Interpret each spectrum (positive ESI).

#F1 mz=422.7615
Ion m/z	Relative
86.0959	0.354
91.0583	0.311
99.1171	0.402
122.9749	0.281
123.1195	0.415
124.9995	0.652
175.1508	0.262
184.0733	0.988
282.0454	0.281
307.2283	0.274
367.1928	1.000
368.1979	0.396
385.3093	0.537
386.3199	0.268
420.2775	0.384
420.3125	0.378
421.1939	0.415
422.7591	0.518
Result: Small ions: 99.1171 C7H15+, 86.0959 C5H12N+. Formula: undetermined. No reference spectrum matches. RT = 585 s

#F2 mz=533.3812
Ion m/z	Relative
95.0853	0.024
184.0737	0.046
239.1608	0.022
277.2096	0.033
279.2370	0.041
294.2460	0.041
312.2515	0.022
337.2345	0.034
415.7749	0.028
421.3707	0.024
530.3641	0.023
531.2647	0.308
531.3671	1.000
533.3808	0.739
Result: Ion formula probably C30H54NaO6+. RT = 587 s

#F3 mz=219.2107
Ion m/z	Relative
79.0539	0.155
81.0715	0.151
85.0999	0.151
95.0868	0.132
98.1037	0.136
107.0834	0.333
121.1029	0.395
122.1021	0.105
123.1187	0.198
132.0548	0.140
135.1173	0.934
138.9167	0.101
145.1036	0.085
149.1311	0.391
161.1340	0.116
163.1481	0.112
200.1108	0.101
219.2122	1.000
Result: Ion formula C16H27+; adduct and structure open. This scan alone may not settle the call. RT = 588 s

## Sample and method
Sample origin: Homo sapiens
Mass spectrometer: maXis 4G
Study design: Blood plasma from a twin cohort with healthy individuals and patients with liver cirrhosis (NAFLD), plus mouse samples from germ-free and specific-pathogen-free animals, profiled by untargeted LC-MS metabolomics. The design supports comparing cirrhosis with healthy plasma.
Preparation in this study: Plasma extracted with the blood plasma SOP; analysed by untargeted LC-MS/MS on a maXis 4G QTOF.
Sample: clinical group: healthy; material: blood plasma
Study: Nobel twin study blood plasma
MassIVE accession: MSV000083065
